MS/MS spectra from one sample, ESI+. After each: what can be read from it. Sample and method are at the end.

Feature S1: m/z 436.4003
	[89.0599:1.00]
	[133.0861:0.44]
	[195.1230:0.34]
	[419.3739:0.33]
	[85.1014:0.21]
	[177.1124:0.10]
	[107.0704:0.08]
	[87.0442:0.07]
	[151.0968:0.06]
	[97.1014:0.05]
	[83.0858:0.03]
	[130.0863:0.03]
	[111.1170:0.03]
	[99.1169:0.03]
[M+NH4]+ of C24H50O5; probably 2-[2-[2-(2-hexadecoxyethoxy)ethoxy]ethoxy]ethanol, CCCCCCCCCCCCCCCCOCCOCCOCCOCCO or a near isomer. Likely class: Organooxygen compounds. RT = 11.9 min.
Annotated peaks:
419.3739 C24H51O5+
195.1230 C8H19O5+
151.0968 C6H15O4+
107.0704 C4H11O3+
97.1014 C7H13+
87.0442 C4H7O2+
85.1014 C6H13+
Ranked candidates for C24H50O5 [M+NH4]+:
0.73 2-[2-[2-(2-hexadecoxyethoxy)ethoxy]ethoxy]ethanol, CCCCCCCCCCCCCCCCOCCOCCOCCOCCO
0.27 not listed

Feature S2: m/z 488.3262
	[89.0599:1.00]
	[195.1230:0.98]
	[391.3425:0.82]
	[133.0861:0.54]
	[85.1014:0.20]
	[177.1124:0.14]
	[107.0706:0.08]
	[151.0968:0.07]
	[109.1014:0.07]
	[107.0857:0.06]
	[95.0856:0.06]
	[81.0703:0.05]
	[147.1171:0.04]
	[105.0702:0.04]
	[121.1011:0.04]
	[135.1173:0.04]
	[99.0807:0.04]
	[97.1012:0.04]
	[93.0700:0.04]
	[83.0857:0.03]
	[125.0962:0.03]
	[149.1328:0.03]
[M+NH4]+ of C22H46O8S; a weak lead is CCCCCCCCCCCCCCOCCOCCOCCOCCOS(=O)(=O)O or something close to it. RT = 12.2 min.
Annotated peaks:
391.3425 C22H47O5+
195.1230 C8H19O5+
177.1124 C8H17O4+
151.0968 C6H15O4+
147.1171 C11H15+
135.1173 C10H15+
121.1011 C9H13+
109.1014 C8H13+
107.0857 C8H11+
107.0706 C4H11O3+
105.0702 C8H9+
95.0856 C7H11+
89.0599 C4H9O2+
85.1014 C6H13+
81.0703 C6H9+
Ranked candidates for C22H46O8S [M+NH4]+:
0.63 CCCCCCCCCCCCCCOCCOCCOCCOCCOS(=O)(=O)O
0.37 not listed

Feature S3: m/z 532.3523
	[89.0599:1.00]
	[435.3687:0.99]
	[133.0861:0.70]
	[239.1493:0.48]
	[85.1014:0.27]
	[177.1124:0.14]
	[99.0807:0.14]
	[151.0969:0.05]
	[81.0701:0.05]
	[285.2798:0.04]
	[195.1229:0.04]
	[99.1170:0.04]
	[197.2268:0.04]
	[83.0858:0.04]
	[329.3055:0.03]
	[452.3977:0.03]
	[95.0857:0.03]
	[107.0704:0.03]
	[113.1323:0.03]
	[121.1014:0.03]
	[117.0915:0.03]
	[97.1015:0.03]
[M+NH4]+ of C24H50O9S; a weak lead is CCCCCCCCCCCCCCOCCOCCOCCOCCOCCOS(=O)(=O)O or something close to it. Likely class: Organic sulfuric acids and derivatives. RT = 12.2 min.
Annotated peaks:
435.3687 C24H51O6+
285.2798 C18H37O2+
239.1493 C10H23O6+
195.1229 C8H19O5+
177.1124 C8H17O4+
151.0969 C6H15O4+
99.1170 C7H15+
99.0807 C6H11O+
89.0599 C4H9O2+
85.1014 C6H13+
81.0701 C6H9+
Ranked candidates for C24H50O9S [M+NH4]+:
0.57 CCCCCCCCCCCCCCOCCOCCOCCOCCOCCOS(=O)(=O)O
0.43 not listed

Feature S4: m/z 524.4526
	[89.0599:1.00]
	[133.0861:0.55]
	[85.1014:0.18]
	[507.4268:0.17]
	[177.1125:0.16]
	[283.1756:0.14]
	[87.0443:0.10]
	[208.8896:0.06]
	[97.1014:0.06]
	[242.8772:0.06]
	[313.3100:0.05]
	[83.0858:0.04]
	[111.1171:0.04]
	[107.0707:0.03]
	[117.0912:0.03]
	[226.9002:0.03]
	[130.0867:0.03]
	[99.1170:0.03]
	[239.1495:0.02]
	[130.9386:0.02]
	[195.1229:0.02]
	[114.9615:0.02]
[M+NH4]+ of C28H58O7; a weak lead is CCCCCCCCCCCCCCCCOCCOCCOCCOCCOCCOCCO or something close to it. RT = 11.9 min.
Annotated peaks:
507.4268 C28H59O7+
283.1756 C12H27O7+
111.1171 C8H15+
97.1014 C7H13+
87.0443 C4H7O2+
85.1014 C6H13+
83.0858 C6H11+
Ranked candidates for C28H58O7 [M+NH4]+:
0.56 CCCCCCCCCCCCCCCCOCCOCCOCCOCCOCCOCCO
0.44 not listed

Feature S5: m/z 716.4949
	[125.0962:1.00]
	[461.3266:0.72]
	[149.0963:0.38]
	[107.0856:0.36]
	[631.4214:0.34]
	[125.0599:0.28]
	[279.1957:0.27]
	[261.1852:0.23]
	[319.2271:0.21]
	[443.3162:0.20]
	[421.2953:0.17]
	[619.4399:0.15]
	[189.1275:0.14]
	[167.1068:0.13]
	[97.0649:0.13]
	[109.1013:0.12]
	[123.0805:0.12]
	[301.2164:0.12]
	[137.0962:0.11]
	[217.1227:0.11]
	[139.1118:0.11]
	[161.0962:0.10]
[M+NH4]+ of C38H66O11; a weak lead is CCC1(C2OC(C3OC(CO)(OC)C(C)CC3C)CC2C)CCC(C2(C)CCC3(CC(O)C(C)C(C(C)C(OC)C(C)C(=O)OC)O3)O2)O1 or something close to it. Likely class: Fatty Acyls. RT = 11.9 min.
Annotated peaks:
631.4214 C37H59O8+
421.2953 C25H41O5+
319.2271 C20H31O3+
301.2164 C20H29O2+
279.1957 C17H27O3+
261.1852 C17H25O2+
217.1227 C14H17O2+
189.1275 C13H17O+
167.1068 C10H15O2+
161.0962 C11H13O+
149.0963 C10H13O+
139.1118 C9H15O+
137.0962 C9H13O+
125.0962 C8H13O+
125.0599 C7H9O2+
123.0805 C8H11O+
109.1013 C8H13+
107.0856 C8H11+
97.0649 C6H9O+
Ranked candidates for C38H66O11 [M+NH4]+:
0.12 CCC1(C2OC(C3OC(CO)(OC)C(C)CC3C)CC2C)CCC(C2(C)CCC3(CC(O)C(C)C(C(C)C(OC)C(C)C(=O)OC)O3)O2)O1
0.03 CCOC(=O)C(C)C(OC)C(C)C1OC2(CCC(C)(C3CCC(CC)(C4OC(C5OC(O)(CO)C(C)CC5C)CC4C)O3)O2)CC(O)C1C (in silico)
0.85 not listed

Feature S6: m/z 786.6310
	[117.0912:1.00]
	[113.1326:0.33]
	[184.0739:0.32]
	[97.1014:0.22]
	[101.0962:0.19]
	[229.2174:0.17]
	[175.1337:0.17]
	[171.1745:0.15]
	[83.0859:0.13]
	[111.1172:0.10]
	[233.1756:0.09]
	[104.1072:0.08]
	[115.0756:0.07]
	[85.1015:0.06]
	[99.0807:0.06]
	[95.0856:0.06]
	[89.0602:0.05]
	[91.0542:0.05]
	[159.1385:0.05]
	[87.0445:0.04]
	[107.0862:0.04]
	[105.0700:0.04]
Fragments with one fitting formula: 171.1745 C11H23O+, 117.0912 C6H13O2+, 115.0756 C6H11O2+, 113.1326 C8H17+, 111.1172 C8H15+, 104.1072 C5H14NO+, 101.0962 C6H13O+, 99.0807 C6H11O+, 97.1014 C7H13+, 95.0856 C7H11+, 89.0602 C4H9O2+, 85.1015 C6H13+, 83.0859 C6H11+. No confident formula. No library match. RT = 12.3 min

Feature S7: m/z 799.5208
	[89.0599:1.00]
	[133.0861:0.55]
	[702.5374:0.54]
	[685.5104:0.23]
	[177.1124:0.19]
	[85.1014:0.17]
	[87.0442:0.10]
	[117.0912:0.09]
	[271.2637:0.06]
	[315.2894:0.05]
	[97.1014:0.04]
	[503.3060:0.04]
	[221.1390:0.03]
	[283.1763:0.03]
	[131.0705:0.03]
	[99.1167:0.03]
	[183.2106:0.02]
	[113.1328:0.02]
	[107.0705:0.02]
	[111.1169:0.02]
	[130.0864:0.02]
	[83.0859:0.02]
Fragments with one fitting formula: 117.0912 C6H13O2+, 89.0599 C4H9O2+, 87.0442 C4H7O2+, 85.1014 C6H13+. No confident formula. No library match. RT = 12.0 min

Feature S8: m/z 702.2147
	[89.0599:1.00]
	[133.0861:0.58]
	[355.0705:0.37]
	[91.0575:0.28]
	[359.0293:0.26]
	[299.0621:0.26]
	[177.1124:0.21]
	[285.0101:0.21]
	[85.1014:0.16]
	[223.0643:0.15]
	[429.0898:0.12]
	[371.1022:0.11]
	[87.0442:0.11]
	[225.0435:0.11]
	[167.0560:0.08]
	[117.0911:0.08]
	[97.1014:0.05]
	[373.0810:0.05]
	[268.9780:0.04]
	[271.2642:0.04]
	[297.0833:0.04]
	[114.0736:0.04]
Reads as siloxane background ion. This scan alone may not settle the call. RT = 12.0 min

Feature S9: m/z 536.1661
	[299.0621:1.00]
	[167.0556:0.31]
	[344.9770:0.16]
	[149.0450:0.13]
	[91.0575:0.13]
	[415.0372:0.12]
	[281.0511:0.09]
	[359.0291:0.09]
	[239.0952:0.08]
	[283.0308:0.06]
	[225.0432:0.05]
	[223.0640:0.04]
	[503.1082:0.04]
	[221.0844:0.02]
Reads as siloxane background ion. RT = 12.0 min

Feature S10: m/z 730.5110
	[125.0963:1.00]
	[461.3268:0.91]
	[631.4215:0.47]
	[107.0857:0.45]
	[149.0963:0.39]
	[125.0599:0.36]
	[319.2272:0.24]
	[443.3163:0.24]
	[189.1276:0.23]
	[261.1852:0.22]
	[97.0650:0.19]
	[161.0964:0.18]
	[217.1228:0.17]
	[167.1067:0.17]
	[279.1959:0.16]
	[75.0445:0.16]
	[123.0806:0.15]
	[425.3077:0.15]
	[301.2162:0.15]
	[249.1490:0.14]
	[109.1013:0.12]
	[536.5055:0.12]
[M+NH4]+ of C39H68O11; a weak lead is CCCOC1CC2(CCC(C)(C3CCC(CC)(C4OC(C5OC(O)(CO)C(C)CC5C)CC4C)O3)O2)OC(C(C)C(OC)C(C)C(=O)O)C1C or something close to it. RT = 12.2 min.
Annotated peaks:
631.4215 C37H59O8+
536.5055 C34H66NO3+
319.2272 C20H31O3+
301.2162 C20H29O2+
279.1959 C17H27O3+
261.1852 C17H25O2+
249.1490 C15H21O3+
217.1228 C14H17O2+
189.1276 C13H17O+
167.1067 C10H15O2+
161.0964 C11H13O+
149.0963 C10H13O+
125.0963 C8H13O+
125.0599 C7H9O2+
123.0806 C8H11O+
109.1013 C8H13+
107.0857 C8H11+
97.0650 C6H9O+
75.0445 C3H7O2+

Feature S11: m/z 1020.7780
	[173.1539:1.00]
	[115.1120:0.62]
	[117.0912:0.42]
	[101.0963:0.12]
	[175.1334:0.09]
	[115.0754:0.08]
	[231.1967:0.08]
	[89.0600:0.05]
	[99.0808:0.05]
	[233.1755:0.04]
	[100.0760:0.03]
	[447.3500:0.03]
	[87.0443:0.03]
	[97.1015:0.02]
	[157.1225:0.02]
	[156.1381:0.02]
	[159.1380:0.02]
Best ion formula, uncertain: C52H110NO17+. RT = 12.2 min.
Annotated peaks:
233.1755 C12H25O4+
231.1967 C13H27O3+
175.1334 C9H19O3+
173.1539 C10H21O2+
117.0912 C6H13O2+
115.1120 C7H15O+
115.0754 C6H11O2+
101.0963 C6H13O+
99.0808 C6H11O+
89.0600 C4H9O2+
Ranked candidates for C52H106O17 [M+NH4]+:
0.48 CCCCOCC(C)OCC(C)OCC(C)OCC(C)OCC(C)OCC(C)OCC(C)OCC(C)OCC(C)OCC(C)OCC(C)OCC(C)OCC(C)OCC(C)OCC(C)OCC(C)O
0.52 not listed

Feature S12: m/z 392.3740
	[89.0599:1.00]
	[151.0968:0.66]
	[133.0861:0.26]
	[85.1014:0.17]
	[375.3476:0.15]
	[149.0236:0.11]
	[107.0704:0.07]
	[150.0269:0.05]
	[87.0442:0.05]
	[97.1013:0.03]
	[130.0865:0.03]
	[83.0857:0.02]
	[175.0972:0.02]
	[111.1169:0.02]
[M+NH4]+ of C22H46O4; probably 2-[2-(2-hexadecoxyethoxy)ethoxy]ethanol, CCCCCCCCCCCCCCCCOCCOCCOCCO or a near isomer. Likely class: Organooxygen compounds. RT = 11.9 min.
Annotated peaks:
375.3476 C22H47O4+
151.0968 C6H15O4+
107.0704 C4H11O3+
87.0442 C4H7O2+
85.1014 C6H13+
Ranked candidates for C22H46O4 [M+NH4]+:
0.71 2-[2-(2-hexadecoxyethoxy)ethoxy]ethanol, CCCCCCCCCCCCCCCCOCCOCCOCCO
0.29 not listed

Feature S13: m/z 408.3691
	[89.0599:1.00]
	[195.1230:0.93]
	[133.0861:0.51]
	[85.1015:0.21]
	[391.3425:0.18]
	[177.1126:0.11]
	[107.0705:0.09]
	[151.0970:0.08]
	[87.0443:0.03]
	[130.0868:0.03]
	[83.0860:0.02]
[M+NH4]+ of C22H46O5; a weak lead is 2-[2-[2-(2-tetradecoxyethoxy)ethoxy]ethoxy]ethanol, CCCCCCCCCCCCCCOCCOCCOCCOCCO or something close to it. Likely class: Organooxygen compounds. RT = 12.3 min.
Annotated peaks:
391.3425 C22H47O5+
195.1230 C8H19O5+
151.0970 C6H15O4+
107.0705 C4H11O3+
85.1015 C6H13+
Ranked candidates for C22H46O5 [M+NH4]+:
0.40 2-[2-[2-(2-tetradecoxyethoxy)ethoxy]ethoxy]ethanol, CCCCCCCCCCCCCCOCCOCCOCCOCCO
0.60 not listed

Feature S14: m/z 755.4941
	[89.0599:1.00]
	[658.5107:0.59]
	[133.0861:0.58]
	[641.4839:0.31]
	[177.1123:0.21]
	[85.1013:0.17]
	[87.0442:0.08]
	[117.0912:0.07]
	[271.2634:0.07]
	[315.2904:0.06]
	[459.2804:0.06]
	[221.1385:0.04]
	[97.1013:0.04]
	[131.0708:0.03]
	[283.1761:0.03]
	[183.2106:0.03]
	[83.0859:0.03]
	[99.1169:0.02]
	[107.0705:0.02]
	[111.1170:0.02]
Best ion formula, uncertain: C33H75N2O14S+. This ion alone may not settle the call. RT = 11.9 min.
Annotated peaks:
459.2804 C20H43O11+
315.2904 C19H39O3+
271.2634 C17H35O2+
221.1385 C10H21O5+
177.1123 C8H17O4+
117.0912 C6H13O2+
89.0599 C4H9O2+
87.0442 C4H7O2+
85.1013 C6H13+

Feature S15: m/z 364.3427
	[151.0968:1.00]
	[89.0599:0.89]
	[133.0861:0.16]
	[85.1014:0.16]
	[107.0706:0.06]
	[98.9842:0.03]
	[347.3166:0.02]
[M+NH4]+ of C20H42O4; a weak lead is 2-[2-(2-tetradecoxyethoxy)ethoxy]ethanol, CCCCCCCCCCCCCCOCCOCCOCCO or something close to it. RT = 12.0 min.
Annotated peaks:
151.0968 C6H15O4+
107.0706 C4H11O3+
85.1014 C6H13+
Ranked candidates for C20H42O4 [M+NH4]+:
0.36 2-[2-(2-tetradecoxyethoxy)ethoxy]ethanol, CCCCCCCCCCCCCCOCCOCCOCCO
0.64 not listed

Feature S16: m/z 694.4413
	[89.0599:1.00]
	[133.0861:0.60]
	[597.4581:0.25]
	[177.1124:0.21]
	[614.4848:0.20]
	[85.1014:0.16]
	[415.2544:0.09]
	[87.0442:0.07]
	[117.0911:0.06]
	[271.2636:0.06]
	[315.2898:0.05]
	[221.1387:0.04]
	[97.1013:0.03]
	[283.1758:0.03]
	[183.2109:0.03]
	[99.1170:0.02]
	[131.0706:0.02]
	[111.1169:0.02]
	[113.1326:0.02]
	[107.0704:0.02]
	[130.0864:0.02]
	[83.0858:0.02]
[M+NH4]+ of C31H64O13S; a weak lead is CCCCCCCCCCCCCOCCOCCOCCOCCOCCOCCOCCOCCOCCOS(=O)(=O)O or something close to it. RT = 11.9 min.
Annotated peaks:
597.4581 C31H65O10+
415.2544 C18H39O10+
315.2898 C19H39O3+
271.2636 C17H35O2+
221.1387 C10H21O5+
177.1124 C8H17O4+
117.0911 C6H13O2+
89.0599 C4H9O2+
87.0442 C4H7O2+
85.1014 C6H13+
Ranked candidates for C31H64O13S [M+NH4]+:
0.35 CCCCCCCCCCCCCOCCOCCOCCOCCOCCOCCOCCOCCOCCOS(=O)(=O)O
0.65 not listed

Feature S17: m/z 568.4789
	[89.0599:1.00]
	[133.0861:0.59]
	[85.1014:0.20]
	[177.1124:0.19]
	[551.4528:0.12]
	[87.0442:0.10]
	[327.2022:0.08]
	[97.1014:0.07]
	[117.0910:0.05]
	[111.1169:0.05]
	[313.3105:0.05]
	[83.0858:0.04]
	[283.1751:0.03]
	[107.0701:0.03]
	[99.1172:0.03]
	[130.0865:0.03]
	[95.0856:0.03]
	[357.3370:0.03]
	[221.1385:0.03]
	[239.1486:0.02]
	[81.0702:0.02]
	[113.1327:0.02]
[M+NH4]+ of C30H62O8; a weak lead is CCCCCCCCCCCCCCCCOCCOCCOCCOCCOCCOCCOCCO or something close to it. Likely class: Organooxygen compounds. RT = 11.9 min.
Annotated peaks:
551.4528 C30H63O8+
327.2022 C14H31O8+
117.0910 C6H13O2+
111.1169 C8H15+
97.1014 C7H13+
87.0442 C4H7O2+
85.1014 C6H13+
83.0858 C6H11+
Ranked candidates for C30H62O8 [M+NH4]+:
0.69 CCCCCCCCCCCCCCCCOCCOCCOCCOCCOCCOCCOCCO
0.31 not listed

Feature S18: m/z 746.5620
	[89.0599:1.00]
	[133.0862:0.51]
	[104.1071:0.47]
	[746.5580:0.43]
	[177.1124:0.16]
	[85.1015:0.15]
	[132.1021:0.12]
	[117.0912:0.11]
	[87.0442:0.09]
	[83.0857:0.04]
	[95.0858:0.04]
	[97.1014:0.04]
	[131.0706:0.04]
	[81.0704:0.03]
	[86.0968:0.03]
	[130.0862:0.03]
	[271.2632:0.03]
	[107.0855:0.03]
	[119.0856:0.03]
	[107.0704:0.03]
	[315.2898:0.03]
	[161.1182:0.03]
Best ion formula, uncertain: C37H80NO13+. RT = 12.1 min.
Annotated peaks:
746.5580 precursor
177.1124 C8H17O4+
117.0912 C6H13O2+
95.0858 C7H11+
89.0599 C4H9O2+
87.0442 C4H7O2+
85.1015 C6H13+
83.0857 C6H11+

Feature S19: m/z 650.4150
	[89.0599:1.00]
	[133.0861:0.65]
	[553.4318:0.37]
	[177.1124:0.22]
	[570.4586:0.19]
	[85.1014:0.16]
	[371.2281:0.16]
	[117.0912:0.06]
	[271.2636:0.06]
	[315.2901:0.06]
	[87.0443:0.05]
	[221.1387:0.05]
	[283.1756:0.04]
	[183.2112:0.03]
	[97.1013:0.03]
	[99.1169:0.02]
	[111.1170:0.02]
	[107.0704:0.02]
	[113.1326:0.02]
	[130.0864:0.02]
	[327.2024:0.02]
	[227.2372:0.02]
[M+NH4]+ of C29H60O12S; a weak lead is CCCCCCCCCCCCCOCCOCCOCCOCCOCCOCCOCCOCCOS(=O)(=O)O or something close to it. Likely class: Organic sulfuric acids and derivatives. RT = 11.9 min.
Annotated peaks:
553.4318 C29H61O9+
371.2281 C16H35O9+
315.2901 C19H39O3+
271.2636 C17H35O2+
221.1387 C10H21O5+
177.1124 C8H17O4+
117.0912 C6H13O2+
89.0599 C4H9O2+
87.0443 C4H7O2+
85.1014 C6H13+
Ranked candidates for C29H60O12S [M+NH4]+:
0.40 CCCCCCCCCCCCCOCCOCCOCCOCCOCCOCCOCCOCCOS(=O)(=O)O
0.60 not listed

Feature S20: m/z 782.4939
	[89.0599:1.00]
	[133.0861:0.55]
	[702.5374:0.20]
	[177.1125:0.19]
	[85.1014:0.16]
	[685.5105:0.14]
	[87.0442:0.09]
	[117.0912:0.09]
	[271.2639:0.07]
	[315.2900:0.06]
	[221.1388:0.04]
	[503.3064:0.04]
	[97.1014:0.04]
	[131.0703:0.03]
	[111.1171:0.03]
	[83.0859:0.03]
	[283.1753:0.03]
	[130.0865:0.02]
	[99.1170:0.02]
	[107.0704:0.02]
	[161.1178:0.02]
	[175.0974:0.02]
[M+NH4]+ of C35H72O15S; a weak lead is CCCCCCCCCCCCCOCCOCCOCCOCCOCCOCCOCCOCCOCCOCCOCCOS(=O)(=O)O or something close to it. RT = 12.0 min.
Annotated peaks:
685.5105 C35H73O12+
315.2900 C19H39O3+
271.2639 C17H35O2+
221.1388 C10H21O5+
177.1125 C8H17O4+
117.0912 C6H13O2+
89.0599 C4H9O2+
87.0442 C4H7O2+
85.1014 C6H13+
Ranked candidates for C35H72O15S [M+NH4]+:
0.52 CCCCCCCCCCCCCOCCOCCOCCOCCOCCOCCOCCOCCOCCOCCOCCOS(=O)(=O)O
0.48 not listed

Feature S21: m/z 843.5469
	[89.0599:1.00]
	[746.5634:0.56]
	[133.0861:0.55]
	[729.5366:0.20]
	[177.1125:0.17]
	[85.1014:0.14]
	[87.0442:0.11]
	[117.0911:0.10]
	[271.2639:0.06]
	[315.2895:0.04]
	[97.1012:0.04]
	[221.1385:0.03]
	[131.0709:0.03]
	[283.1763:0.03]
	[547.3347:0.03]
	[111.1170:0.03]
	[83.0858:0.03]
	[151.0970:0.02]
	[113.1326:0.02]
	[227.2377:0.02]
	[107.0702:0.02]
Best ion formula, uncertain: C37H83N2O16S+. This ion alone may not settle the call. RT = 12.1 min.
Annotated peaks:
315.2895 C19H39O3+
271.2639 C17H35O2+
177.1125 C8H17O4+
117.0911 C6H13O2+
89.0599 C4H9O2+
87.0442 C4H7O2+
85.1014 C6H13+

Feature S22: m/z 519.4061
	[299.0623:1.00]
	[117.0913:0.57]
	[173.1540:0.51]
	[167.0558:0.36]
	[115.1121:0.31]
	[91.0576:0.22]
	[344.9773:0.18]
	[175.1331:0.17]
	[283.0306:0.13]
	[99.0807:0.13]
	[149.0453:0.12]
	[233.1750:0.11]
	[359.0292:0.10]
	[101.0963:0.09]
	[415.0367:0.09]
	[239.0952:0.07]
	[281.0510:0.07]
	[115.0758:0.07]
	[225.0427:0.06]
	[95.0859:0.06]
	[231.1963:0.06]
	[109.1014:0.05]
Reads as siloxane background ion. This scan alone may not settle the call. RT = 12.1 min

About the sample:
Source given for the study: environmental samples
Instrument: Q Exactive
Preparation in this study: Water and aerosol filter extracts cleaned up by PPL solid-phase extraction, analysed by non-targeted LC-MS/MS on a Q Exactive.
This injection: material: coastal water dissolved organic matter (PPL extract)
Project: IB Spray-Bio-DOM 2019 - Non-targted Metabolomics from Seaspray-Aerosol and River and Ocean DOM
